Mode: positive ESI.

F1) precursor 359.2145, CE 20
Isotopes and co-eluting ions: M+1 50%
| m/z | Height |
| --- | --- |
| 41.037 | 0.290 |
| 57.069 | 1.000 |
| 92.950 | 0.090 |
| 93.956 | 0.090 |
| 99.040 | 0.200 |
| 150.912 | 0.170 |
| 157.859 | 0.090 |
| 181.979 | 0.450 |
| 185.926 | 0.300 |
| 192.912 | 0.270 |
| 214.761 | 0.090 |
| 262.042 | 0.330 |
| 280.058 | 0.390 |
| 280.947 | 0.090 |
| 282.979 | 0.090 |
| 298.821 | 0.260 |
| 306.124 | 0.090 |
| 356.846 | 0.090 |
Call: Low-mass fragments fit 57.069 C4H9+, 41.037 C3H5+. RT 23.4 min.

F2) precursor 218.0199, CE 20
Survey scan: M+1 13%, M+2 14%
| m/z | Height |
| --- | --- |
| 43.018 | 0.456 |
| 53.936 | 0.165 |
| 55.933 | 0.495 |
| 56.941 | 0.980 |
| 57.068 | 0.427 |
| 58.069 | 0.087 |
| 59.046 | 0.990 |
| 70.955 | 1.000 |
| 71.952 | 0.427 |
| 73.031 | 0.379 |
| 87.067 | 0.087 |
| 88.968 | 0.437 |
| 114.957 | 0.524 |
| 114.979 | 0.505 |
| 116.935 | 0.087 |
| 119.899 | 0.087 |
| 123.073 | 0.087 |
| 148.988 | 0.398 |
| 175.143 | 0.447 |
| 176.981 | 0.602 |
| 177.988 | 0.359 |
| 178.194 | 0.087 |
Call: Reads as inorganic or metal-containing ion. A better scan would help confirm this. RT 23.4 min.

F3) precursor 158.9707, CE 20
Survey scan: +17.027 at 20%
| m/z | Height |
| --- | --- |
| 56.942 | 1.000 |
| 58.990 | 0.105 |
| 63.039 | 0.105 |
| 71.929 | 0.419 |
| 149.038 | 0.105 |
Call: Reads as inorganic or metal-containing ion. RT 23.4 min.

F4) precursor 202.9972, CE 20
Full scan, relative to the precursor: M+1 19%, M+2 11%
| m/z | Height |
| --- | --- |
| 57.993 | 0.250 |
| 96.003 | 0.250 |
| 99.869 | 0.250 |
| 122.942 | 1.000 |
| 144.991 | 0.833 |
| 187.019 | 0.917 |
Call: Reads as inorganic or metal-containing ion. A better scan would help confirm this. RT 23.4 min.

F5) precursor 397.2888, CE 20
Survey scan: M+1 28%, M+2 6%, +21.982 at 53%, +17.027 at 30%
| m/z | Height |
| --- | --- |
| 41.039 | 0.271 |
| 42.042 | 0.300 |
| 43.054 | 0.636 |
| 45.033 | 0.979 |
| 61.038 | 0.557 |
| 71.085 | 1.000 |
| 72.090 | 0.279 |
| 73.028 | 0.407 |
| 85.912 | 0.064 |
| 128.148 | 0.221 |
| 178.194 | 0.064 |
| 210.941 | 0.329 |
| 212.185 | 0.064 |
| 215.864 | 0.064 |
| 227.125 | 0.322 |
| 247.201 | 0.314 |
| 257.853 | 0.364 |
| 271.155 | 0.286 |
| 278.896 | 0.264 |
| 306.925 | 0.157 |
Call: Tentative composition C23H41O5+. A better scan would help confirm this. RT 23.4 min.

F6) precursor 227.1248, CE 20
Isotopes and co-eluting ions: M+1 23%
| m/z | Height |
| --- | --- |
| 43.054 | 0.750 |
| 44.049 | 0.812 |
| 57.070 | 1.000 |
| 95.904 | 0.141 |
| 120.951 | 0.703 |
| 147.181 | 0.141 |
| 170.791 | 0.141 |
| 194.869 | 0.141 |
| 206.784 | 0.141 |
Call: Low-mass fragments fit 57.070 C4H9+, 44.049 C2H6N+, 43.054 C3H7+. RT 23.4 min.

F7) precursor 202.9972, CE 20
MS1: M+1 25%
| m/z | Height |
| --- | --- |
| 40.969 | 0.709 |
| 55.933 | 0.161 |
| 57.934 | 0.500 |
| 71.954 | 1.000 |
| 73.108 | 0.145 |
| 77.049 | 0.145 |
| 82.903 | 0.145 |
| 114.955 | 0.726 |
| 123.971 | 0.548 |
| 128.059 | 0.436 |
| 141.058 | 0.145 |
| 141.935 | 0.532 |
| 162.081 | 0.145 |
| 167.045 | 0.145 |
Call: Reads as inorganic or metal-containing ion. RT 23.4 min.

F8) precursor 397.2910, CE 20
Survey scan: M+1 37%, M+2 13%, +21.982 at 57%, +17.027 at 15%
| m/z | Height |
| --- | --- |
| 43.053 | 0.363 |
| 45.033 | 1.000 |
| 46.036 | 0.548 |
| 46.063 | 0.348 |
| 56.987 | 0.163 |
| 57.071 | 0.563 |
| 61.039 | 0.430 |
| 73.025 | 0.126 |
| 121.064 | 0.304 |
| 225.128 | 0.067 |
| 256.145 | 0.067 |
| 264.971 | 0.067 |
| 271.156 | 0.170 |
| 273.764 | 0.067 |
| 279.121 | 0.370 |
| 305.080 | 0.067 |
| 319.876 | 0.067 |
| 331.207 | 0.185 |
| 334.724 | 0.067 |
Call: Tentative composition C23H41O5+. A better scan would help confirm this. RT 23.4 min.

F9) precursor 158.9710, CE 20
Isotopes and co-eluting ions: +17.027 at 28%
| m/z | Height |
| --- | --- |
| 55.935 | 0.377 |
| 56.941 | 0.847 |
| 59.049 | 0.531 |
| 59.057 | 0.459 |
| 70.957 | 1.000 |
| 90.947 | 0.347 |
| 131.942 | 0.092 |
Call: Reads as inorganic or metal-containing ion. RT 23.4 min.

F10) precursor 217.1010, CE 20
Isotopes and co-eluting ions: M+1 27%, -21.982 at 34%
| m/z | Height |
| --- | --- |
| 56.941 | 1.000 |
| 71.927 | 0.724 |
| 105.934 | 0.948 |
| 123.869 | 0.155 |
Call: Reads as inorganic or metal-containing ion. A better scan would help confirm this. RT 23.4 min.

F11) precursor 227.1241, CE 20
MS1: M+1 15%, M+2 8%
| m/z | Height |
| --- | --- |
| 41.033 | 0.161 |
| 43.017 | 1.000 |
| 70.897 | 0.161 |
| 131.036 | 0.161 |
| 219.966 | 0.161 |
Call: Low-mass fragments fit 43.017 C2H3O+. Candidate ion formulas, none certain: C12H19O4+ (38% of fragment height). RT 23.4 min.

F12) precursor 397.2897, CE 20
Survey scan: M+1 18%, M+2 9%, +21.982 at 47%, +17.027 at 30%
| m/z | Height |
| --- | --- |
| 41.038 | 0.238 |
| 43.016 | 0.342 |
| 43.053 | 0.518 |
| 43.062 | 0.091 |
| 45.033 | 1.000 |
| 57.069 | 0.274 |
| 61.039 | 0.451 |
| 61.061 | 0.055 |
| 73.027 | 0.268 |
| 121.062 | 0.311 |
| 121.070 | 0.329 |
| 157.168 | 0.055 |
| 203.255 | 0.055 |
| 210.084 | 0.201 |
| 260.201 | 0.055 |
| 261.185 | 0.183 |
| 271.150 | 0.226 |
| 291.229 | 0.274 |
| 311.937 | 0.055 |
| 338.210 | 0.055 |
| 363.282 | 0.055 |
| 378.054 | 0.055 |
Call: Tentative composition C23H41O5+. A better scan would help confirm this. RT 23.4 min.

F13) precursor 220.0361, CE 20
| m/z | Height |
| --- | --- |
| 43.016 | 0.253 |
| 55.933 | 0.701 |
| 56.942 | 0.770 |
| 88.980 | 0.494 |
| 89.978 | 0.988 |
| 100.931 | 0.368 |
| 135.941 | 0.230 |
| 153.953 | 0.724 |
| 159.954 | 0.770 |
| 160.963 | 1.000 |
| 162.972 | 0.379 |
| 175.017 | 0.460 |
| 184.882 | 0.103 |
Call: Reads as inorganic or metal-containing ion. RT 23.4 min.

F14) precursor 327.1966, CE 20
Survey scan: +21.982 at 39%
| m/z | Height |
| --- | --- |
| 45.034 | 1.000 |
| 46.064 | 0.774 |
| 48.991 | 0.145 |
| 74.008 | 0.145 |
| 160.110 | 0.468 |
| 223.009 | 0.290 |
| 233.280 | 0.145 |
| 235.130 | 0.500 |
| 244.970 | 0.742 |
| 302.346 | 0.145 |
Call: Low-mass fragments fit 46.064 C2H8N+, 45.034 C2H5O+. RT 23.4 min.

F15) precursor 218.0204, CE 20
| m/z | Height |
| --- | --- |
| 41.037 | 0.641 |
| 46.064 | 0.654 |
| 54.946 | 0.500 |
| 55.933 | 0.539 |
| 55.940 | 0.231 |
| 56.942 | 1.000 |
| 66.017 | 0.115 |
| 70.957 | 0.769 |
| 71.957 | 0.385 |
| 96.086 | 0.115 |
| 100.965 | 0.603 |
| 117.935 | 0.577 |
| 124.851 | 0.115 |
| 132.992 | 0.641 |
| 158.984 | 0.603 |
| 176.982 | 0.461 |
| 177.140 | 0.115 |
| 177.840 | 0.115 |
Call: Reads as inorganic or metal-containing ion. RT 23.4 min.

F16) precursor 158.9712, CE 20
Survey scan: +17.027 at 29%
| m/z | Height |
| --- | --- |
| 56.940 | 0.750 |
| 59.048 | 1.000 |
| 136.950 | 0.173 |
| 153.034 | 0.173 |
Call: Reads as inorganic or metal-containing ion. A better scan would help confirm this. RT 23.4 min.

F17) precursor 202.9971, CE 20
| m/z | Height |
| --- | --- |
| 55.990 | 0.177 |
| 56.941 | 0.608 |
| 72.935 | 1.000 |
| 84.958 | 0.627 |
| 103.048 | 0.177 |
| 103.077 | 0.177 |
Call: Reads as inorganic or metal-containing ion. A better scan would help confirm this. RT 23.4 min.

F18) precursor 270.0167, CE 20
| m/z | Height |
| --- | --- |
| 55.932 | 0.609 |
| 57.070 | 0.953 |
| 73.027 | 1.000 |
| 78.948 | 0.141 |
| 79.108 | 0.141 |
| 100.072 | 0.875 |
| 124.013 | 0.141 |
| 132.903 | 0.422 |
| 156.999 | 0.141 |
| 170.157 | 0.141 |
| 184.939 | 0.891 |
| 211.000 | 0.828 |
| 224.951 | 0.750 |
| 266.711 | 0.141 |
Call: Low-mass fragments fit 73.027 C3H5O2+, 57.070 C4H9+. The spectrum may be mixed. RT 23.4 min.

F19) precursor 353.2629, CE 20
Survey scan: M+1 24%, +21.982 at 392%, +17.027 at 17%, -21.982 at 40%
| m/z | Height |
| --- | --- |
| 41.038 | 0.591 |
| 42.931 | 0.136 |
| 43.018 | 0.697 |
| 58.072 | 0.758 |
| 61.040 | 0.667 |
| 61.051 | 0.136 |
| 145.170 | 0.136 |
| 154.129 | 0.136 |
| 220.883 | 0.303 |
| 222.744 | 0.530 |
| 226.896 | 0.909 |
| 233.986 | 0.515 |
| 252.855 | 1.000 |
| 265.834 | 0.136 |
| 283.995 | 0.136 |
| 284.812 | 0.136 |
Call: Low-mass fragments fit 145.170 C8H21N2+, 43.018 C2H3O+, 41.038 C3H5+. RT 23.4 min.

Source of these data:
Species: Homo sapiens
Acquired on: Bruker TIMS tof MS
This injection: material: urine; extract: untreated raw urine; factor: Metabolite peak Area; chromatography: Reversed phase; Bruker Intensity Solo 1.8 C18-2 (2.1 × 100 mm 1.8 μm 90 Å); sample source: Urine
Dataset: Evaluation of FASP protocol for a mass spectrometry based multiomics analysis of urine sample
